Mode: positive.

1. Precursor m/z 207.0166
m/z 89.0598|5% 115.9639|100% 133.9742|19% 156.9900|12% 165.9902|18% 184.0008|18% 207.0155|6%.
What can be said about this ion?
Reads as inorganic or metal-containing ion. Estimated probability 0.80. RT 24.8 min.

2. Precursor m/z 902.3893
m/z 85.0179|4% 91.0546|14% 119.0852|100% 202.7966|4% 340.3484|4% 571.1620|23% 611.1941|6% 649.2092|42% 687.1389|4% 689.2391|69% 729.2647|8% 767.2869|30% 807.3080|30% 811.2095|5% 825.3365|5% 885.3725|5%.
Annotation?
Tentative composition C53H62NO8P2+. Another ion of the same compound would help confirm this. Estimated probability 0.71. RT 24.9 min.
Peak formulas, by exact mass: 91.0546 C7H7+ | 119.0852 C9H11+ | 611.1941 C32H37O8P2+ | 649.2092 C35H39O8P2+ | 767.2869 C44H49O8P2+ | 807.3080 C46H51NO8P2+•

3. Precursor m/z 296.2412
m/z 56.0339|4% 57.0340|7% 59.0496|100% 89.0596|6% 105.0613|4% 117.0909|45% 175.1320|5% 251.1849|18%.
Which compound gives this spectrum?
Ion C14H34NO5+, likely [M+NH4]+ of C14H30O5; structure open. Estimated probability 0.71. RT 24.9 min.
Possible structures for C14H30O5 [M+NH4]+ (probability): CCOCC(C)OCC(C)OCC(C)OCC(C)O, p=27% | 2-[2-[2-(2-ethoxypropoxy)propoxy]propoxy]propan-1-ol, CCOC(C)COC(C)COC(C)COC(C)CO, p=8% | CCOCCCOCCCOCCCOCCCO (in silico), p=3% | other, p=62%
Peak formulas, by exact mass: 57.0340 C3H5O+ | 59.0496 C3H7O+ | 89.0596 C4H9O2+ | 117.0909 C6H13O2+ | 251.1849 C12H27O5+

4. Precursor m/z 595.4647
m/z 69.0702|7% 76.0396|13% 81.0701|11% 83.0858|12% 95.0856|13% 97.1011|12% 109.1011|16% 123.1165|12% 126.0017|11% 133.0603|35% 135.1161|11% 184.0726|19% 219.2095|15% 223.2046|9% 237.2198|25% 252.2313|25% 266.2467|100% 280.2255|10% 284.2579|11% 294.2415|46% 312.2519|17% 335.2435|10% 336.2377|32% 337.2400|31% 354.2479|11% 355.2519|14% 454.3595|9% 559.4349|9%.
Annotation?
Ion C34H63N2O6+, likely [M+H]+ of C34H62N2O6; structure open. Estimated probability 0.77. RT 24.6 min.
Peak formulas, by exact mass: 69.0702 C5H9+ | 76.0396 C2H6NO2+ | 81.0701 C6H9+ | 83.0858 C6H11+ | 95.0856 C7H11+ | 97.1011 C7H13+ | 109.1011 C8H13+ | 123.1165 C9H15+ | 133.0603 C4H9N2O3+ | 135.1161 C10H15+ | 184.0726 C9H12O4+• | 219.2095 C16H27+ | 223.2046 C15H27O+ | 252.2313 C16H30NO+ | 266.2467 C17H32NO+ | 280.2255 C17H30NO2+ | 284.2579 C17H34NO2+ | 294.2415 C18H32NO2+ | 312.2519 C18H34NO3+ | 335.2435 C17H35O6+ | 336.2377 C16H34NO6+

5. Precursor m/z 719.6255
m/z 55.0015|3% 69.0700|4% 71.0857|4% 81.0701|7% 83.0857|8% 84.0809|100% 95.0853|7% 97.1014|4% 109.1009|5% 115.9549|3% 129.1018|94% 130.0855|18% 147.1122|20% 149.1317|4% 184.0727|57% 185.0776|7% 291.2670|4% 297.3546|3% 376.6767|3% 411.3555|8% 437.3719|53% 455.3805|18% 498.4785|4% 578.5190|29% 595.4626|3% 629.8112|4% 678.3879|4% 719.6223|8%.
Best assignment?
Low-mass fragments fit 147.1122 C6H15N2O2+, 129.1018 C6H13N2O+, 109.1009 C8H13+, 95.0853 C7H11+, 84.0809 C5H10N+, 83.0857 C6H11+, 81.0701 C6H9+. Possible markers: 84.0809 (lysine or pipecolate immonium). RT 24.7 min.

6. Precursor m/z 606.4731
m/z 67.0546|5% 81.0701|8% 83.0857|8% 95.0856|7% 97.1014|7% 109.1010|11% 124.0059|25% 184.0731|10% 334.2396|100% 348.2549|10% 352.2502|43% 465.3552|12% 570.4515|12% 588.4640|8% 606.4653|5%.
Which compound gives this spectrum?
Ion C33H68NO6S+, likely [M+H]+ of C33H67NO6S; structure open. Estimated probability 0.85. RT 25.0 min.
Possible structures for C33H67NO6S [M+H]+ (probability): CC(C)CCCCCCCCCCCC(O)C(=O)NC(CS(=O)(=O)O)C(O)CCCCCCCCCCCC(C)C (in silico), p=7% | CCCCCCCCCCCCCCC(O)C(=O)NC(CS(=O)(=O)O)C(O)CCCCCCCCCCCCCC, p=4% | other, p=89%
Peak formulas, by exact mass: 67.0546 C5H7+ | 81.0701 C6H9+ | 83.0857 C6H11+ | 95.0856 C7H11+ | 97.1014 C7H13+ | 109.1010 C8H13+ | 124.0059 C2H6NO3S+ | 334.2396 C17H36NO3S+ | 348.2549 C18H38NO3S+ | 352.2502 C17H38NO4S+ | 588.4640 C33H66NO5S+

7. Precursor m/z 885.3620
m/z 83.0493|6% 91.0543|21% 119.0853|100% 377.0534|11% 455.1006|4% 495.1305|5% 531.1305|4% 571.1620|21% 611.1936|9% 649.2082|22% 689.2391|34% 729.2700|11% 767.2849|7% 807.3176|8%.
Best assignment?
Tentatively CC(C)(c1ccccc1)c1ccc(OP2(=O)OCC3(CO2)COP(=O)(Oc2ccc(C(C)(C)c4ccccc4)cc2C(C)(C)c2ccccc2)OC3)c(C(C)(C)c2ccccc2)c1 (C53H58O8P2, [M+H]+). Estimated probability 0.58. RT 25.0 min.
Possible structures for C53H58O8P2 [M+H]+ (probability): CC(C)(c1ccccc1)c1ccc(OP2(=O)OCC3(CO2)COP(=O)(Oc2ccc(C(C)(C)c4ccccc4)cc2C(C)(C)c2ccccc2)OC3)c(C(C)(C)c2ccccc2)c1, p=58% | other, p=42%
Peak formulas, by exact mass: 83.0493 C5H7O+ | 91.0543 C7H7+ | 119.0853 C9H11+ | 377.0534 C14H19O8P2+ | 495.1305 C23H29O8P2+ | 531.1305 C26H29O8P2+ | 571.1620 C29H33O8P2+ | 611.1936 C32H37O8P2+ | 649.2082 C35H39O8P2+ | 689.2391 C38H43O8P2+ | 729.2700 C41H47O8P2+ | 767.2849 C51H45O3P2+ | 807.3176 C47H53O8P2+

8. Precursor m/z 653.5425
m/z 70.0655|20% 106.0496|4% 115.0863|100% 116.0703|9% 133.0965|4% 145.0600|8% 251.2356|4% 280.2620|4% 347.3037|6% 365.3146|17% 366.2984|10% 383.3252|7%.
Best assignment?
Ion C38H73N2O6+, likely [M+H]+ of C38H72N2O6; structure open. Estimated probability 0.88. RT 24.9 min.
Possible structures for C38H72N2O6 [M+H]+ (probability): CC(C)CCCCCCCCCCCC(CC(=O)NC(CCCN)C(=O)O)OC(=O)CC(=O)CCCCCCCCCCC(C)C (in silico), p=15% | other, p=85%
Peak formulas, by exact mass: 70.0655 C4H8N+ | 106.0496 C3H8NO3+ | 115.0863 C5H11N2O+ | 116.0703 C5H10NO2+ | 133.0965 C5H13N2O2+ | 145.0600 C5H9N2O3+ | 347.3037 C22H39N2O+ | 365.3146 C22H41N2O2+ | 366.2984 C22H40NO3+ | 383.3252 C22H43N2O3+

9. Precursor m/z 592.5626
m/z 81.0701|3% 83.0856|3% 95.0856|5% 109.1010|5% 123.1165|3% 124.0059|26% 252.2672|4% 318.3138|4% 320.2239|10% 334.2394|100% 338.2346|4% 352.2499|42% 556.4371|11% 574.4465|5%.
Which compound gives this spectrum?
Tentative composition C38H74NO3+. Some main peaks are unassigned, so the spectrum may be mixed. RT 25.1 min.

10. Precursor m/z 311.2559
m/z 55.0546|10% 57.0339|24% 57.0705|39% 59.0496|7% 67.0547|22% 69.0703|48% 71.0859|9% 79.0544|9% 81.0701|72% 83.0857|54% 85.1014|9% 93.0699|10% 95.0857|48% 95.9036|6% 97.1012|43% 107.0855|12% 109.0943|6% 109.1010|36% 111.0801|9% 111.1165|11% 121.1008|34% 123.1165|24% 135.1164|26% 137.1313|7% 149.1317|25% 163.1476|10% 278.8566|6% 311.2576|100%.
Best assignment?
Tentatively the lipid MG 16:1 (C19H36O4, [M+H-H2O]+). Estimated probability 0.52. RT 24.9 min.
Peak formulas, by exact mass: 55.0546 C4H7+ | 57.0339 C3H5O+ | 57.0705 C4H9+ | 59.0496 C3H7O+ | 67.0547 C5H7+ | 69.0703 C5H9+ | 71.0859 C5H11+ | 79.0544 C6H7+ | 81.0701 C6H9+ | 83.0857 C6H11+ | 85.1014 C6H13+ | 93.0699 C7H9+ | 95.0857 C7H11+ | 97.1012 C7H13+ | 107.0855 C8H11+ | 109.1010 C8H13+ | 111.0801 C7H11O+ | 111.1165 C8H15+ | 121.1008 C9H13+ | 123.1165 C9H15+ | 135.1164 C10H15+ | 137.1313 C10H17+ | 149.1317 C11H17+ | 163.1476 C12H19+ | 311.2576 precursor

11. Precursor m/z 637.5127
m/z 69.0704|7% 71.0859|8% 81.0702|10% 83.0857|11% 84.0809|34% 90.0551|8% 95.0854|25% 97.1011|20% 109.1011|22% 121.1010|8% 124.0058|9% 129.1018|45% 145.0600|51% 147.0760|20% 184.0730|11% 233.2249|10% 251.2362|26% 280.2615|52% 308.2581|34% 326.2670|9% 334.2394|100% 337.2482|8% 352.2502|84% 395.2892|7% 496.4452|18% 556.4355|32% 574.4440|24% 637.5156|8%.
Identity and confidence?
Ion C37H69N2O6+, likely [M+H]+ of C37H68N2O6; structure open. A better scan would help confirm this. Estimated probability 0.70. RT 24.9 min.
Peak formulas, by exact mass: 69.0704 C5H9+ | 71.0859 C5H11+ | 81.0702 C6H9+ | 83.0857 C6H11+ | 84.0809 C5H10N+ | 90.0551 C3H8NO2+ | 95.0854 C7H11+ | 97.1011 C7H13+ | 109.1011 C8H13+ | 121.1010 C9H13+ | 129.1018 C6H13N2O+ | 145.0600 C5H9N2O3+ | 147.0760 C5H11N2O3+ | 184.0730 C9H12O4+• | 251.2362 C17H31O+ | 308.2581 C19H34NO2+ | 334.2394 C23H30N2+• | 337.2482 C19H33N2O3+ | 395.2892 C22H39N2O4+ | 556.4355 C35H58NO4+ | 574.4440 C35H60NO5+ | 637.5156 precursor

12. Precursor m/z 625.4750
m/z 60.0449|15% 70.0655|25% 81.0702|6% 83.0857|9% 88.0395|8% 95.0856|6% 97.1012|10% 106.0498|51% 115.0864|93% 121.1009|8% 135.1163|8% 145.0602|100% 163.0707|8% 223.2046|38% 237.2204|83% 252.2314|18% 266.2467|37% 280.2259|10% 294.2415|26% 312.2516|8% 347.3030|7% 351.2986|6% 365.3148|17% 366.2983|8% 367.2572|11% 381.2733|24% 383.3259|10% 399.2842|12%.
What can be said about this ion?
[M+H]+ of C35H64N2O7; a weak lead is CCCCC=CCCCCCCCC(=O)OC(CCCCCCCC)CCCCCCC(=O)NCC(=O)NC(CO)C(=O)O or something close to it. Estimated probability 0.51. RT 25.0 min.
Possible structures for C35H64N2O7 [M+H]+ (probability): CCCCC=CCCCCCCCC(=O)OC(CCCCCCCC)CCCCCCC(=O)NCC(=O)NC(CO)C(=O)O, p=15% | CCCCCC=CCCCCCCCC(=O)OC(CCCCCCC)CCCCCCC(=O)NCC(=O)NC(CO)C(=O)O, p=4% | CC(C)CCCCCCCC=CCCC(=O)OC(CCCCCCCCCC(C)C)CC(=O)NCC(=O)NC(CO)C(=O)O (in silico), p=3% | other, p=78%
Peak formulas, by exact mass: 60.0449 C2H6NO+ | 70.0655 C4H8N+ | 81.0702 C6H9+ | 83.0857 C6H11+ | 88.0395 C3H6NO2+ | 95.0856 C7H11+ | 97.1012 C7H13+ | 106.0498 C3H8NO3+ | 115.0864 C5H11N2O+ | 121.1009 C9H13+ | 135.1163 C10H15+ | 145.0602 C5H9N2O3+ | 163.0707 C5H11N2O4+ | 223.2046 C15H27O+ | 237.2204 C16H29O+ | 252.2314 C16H30NO+ | 266.2467 C17H32NO+ | 280.2259 C17H30NO2+ | 294.2415 C18H32NO2+ | 312.2516 C18H34NO3+ | 351.2986 C21H39N2O2+ | 365.3148 C22H41N2O2+ | 366.2983 C22H40NO3+ | 367.2572 C20H35N2O4+ | 381.2733 C21H37N2O4+ | 383.3259 C22H43N2O3+ | 399.2842 C21H39N2O5+

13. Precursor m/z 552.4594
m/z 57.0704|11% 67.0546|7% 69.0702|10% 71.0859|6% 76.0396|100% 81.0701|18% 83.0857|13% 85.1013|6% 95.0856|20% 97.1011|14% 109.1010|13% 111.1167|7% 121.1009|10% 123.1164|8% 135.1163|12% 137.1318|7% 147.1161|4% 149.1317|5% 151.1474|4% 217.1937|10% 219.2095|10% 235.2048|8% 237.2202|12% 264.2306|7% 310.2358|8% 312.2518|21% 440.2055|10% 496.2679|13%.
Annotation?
Ion C33H62NO5+, likely [M+H]+ of C33H61NO5; structure open. Estimated probability 0.96. RT 25.0 min.
Possible structures for C33H61NO5 [M+H]+ (probability): CC(C)CCCCCCCC=CCCC(=O)OC(CCCCCCCCCCC(C)C)CC(=O)NCC(=O)O, p=18% | 2-[8-[(Z)-pentadec-9-enoyl]oxyhexadecanoylamino]acetic acid, CCCCCC=CCCCCCCCC(=O)OC(CCCCCCCC)CCCCCCC(=O)NCC(=O)O, p=6% | 2-[8-[(Z)-hexadec-9-enoyl]oxypentadecanoylamino]acetic acid, CCCCCCC=CCCCCCCCC(=O)OC(CCCCCCC)CCCCCCC(=O)NCC(=O)O, p=3% | other, p=73%
Peak formulas, by exact mass: 57.0704 C4H9+ | 67.0546 C5H7+ | 69.0702 C5H9+ | 71.0859 C5H11+ | 76.0396 C2H6NO2+ | 81.0701 C6H9+ | 83.0857 C6H11+ | 85.1013 C6H13+ | 95.0856 C7H11+ | 97.1011 C7H13+ | 109.1010 C8H13+ | 111.1167 C8H15+ | 121.1009 C9H13+ | 123.1164 C9H15+ | 135.1163 C10H15+ | 137.1318 C10H17+ | 149.1317 C11H17+ | 219.2095 C16H27+ | 235.2048 C16H27O+ | 237.2202 C16H29O+ | 312.2518 C18H34NO3+

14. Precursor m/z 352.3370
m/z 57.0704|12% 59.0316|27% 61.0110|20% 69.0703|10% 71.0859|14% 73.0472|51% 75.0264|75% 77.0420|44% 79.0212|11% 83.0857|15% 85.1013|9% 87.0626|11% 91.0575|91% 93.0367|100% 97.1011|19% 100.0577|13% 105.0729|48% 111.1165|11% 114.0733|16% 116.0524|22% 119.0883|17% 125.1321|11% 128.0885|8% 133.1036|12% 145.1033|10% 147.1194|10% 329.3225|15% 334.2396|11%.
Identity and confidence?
Low-mass fragments fit 125.1321 C9H17+, 111.1165 C8H15+, 97.1011 C7H13+, 85.1013 C6H13+, 83.0857 C6H11+, 71.0859 C5H11+, 69.0703 C5H9+, 57.0704 C4H9+. RT 24.9 min.

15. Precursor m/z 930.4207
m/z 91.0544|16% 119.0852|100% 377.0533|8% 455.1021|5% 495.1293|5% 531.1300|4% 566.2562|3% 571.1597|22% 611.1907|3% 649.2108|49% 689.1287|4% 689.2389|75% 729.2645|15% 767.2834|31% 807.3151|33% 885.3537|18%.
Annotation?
Low-mass fragments fit 119.0852 C9H11+, 91.0544 C7H7+. Possible markers: 91.0544 (benzyl or tropylium). RT 24.8 min.

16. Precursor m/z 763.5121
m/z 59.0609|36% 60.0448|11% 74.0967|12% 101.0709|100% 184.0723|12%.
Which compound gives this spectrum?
Low-mass fragments fit 101.0709 C4H9N2O+, 74.0967 C4H12N+, 60.0448 C2H6NO+, 59.0609 C2H7N2+. RT 24.8 min.

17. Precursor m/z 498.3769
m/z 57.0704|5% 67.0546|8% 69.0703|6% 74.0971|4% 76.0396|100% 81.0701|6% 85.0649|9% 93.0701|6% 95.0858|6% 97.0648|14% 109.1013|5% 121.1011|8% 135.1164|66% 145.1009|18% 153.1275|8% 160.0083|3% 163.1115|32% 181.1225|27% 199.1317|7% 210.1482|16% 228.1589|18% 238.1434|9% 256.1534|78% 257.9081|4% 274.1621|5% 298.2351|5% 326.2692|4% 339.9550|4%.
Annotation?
Ion C28H52NO6+, likely [M+H]+ of C28H51NO6; structure open. Estimated probability 0.74. RT 24.7 min.
Peak formulas, by exact mass: 57.0704 C4H9+ | 67.0546 C5H7+ | 69.0703 C5H9+ | 76.0396 C2H6NO2+ | 81.0701 C6H9+ | 85.0649 C5H9O+ | 93.0701 C7H9+ | 95.0858 C7H11+ | 97.0648 C6H9O+ | 109.1013 C8H13+ | 121.1011 C9H13+ | 135.1164 C10H15+ | 145.1009 C11H13+ | 153.1275 C10H17O+ | 163.1115 C11H15O+ | 181.1225 C11H17O2+ | 199.1317 C11H19O3+ | 210.1482 C12H20NO2+ | 228.1589 C12H22NO3+ | 238.1434 C13H20NO3+ | 256.1534 C13H22NO4+ | 326.2692 C19H36NO3+

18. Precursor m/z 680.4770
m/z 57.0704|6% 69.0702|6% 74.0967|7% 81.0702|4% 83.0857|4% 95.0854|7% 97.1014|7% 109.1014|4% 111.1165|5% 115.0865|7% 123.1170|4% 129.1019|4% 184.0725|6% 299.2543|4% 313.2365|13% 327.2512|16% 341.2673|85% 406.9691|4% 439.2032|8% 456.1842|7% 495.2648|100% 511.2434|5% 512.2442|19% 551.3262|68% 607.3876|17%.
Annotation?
[M+NH4]+ of C42H63O4P; a weak lead is Tris(2,4-di-tert-butylphenyl)phosphate, CC(C)(C)c1ccc(OP(=O)(Oc2ccc(C(C)(C)C)cc2C(C)(C)C)Oc2ccc(C(C)(C)C)cc2C(C)(C)C)c(C(C)(C)C)c1 or something close to it. Estimated probability 0.58. RT 24.9 min.
Possible structures for C42H63O4P [M+NH4]+ (probability): Tris(2,4-di-tert-butylphenyl)phosphate, CC(C)(C)c1ccc(OP(=O)(Oc2ccc(C(C)(C)C)cc2C(C)(C)C)Oc2ccc(C(C)(C)C)cc2C(C)(C)C)c(C(C)(C)C)c1, p=36% | tris(3,5-ditert-butylphenyl) phosphate, CC(C)(C)c1cc(OP(=O)(Oc2cc(C(C)(C)C)cc(C(C)(C)C)c2)Oc2cc(C(C)(C)C)cc(C(C)(C)C)c2)cc(C(C)(C)C)c1, p=4% | other, p=60%
Peak formulas, by exact mass: 57.0704 C4H9+ | 69.0702 C5H9+ | 81.0702 C6H9+ | 83.0857 C6H11+ | 95.0854 C7H11+ | 97.1014 C7H13+ | 109.1014 C8H13+ | 111.1165 C8H15+ | 123.1170 C9H15+ | 184.0725 C5H15NO4P+ | 439.2032 C26H32O4P+ | 495.2648 C30H40O4P+ | 551.3262 C34H48O4P+ | 607.3876 C38H56O4P+

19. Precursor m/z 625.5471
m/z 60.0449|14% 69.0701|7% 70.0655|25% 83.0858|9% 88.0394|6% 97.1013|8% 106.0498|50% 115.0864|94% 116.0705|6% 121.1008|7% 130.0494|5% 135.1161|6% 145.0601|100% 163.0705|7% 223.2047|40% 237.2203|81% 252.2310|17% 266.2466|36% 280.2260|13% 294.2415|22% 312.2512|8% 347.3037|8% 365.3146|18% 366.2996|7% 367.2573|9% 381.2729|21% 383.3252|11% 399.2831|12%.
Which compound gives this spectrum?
[M+H]+ of C37H72N2O5; a weak lead is CCCCCCCCCCCCCCCC(=O)OC(CCCCCCCC)CCCCCCC(=O)NC(CCCN)C(=O)O or something close to it. Estimated probability 0.52. RT 25.0 min.
Peak formulas, by exact mass: 60.0449 C2H6NO+ | 69.0701 C5H9+ | 70.0655 C4H8N+ | 83.0858 C6H11+ | 88.0394 C3H6NO2+ | 97.1013 C7H13+ | 106.0498 C3H8NO3+ | 115.0864 C5H11N2O+ | 116.0705 C5H10NO2+ | 121.1008 C9H13+ | 130.0494 C5H8NO3+ | 135.1161 C10H15+ | 145.0601 C5H9N2O3+ | 163.0705 C5H11N2O4+ | 223.2047 C15H27O+ | 237.2203 C16H29O+ | 252.2310 C16H30NO+ | 266.2466 C17H32NO+ | 280.2260 C17H30NO2+ | 294.2415 C18H32NO2+ | 365.3146 C22H41N2O2+ | 366.2996 C22H40NO3+ | 383.3252 C22H43N2O3+ | 399.2831 C21H39N2O5+

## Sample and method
Organism: Lentibacter algarum
Instrument: Q Exactive Plus
Preparation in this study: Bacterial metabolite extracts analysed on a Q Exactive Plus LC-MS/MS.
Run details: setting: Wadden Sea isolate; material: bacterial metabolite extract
Project: microbeMASST submission MPI Bremen
Accession: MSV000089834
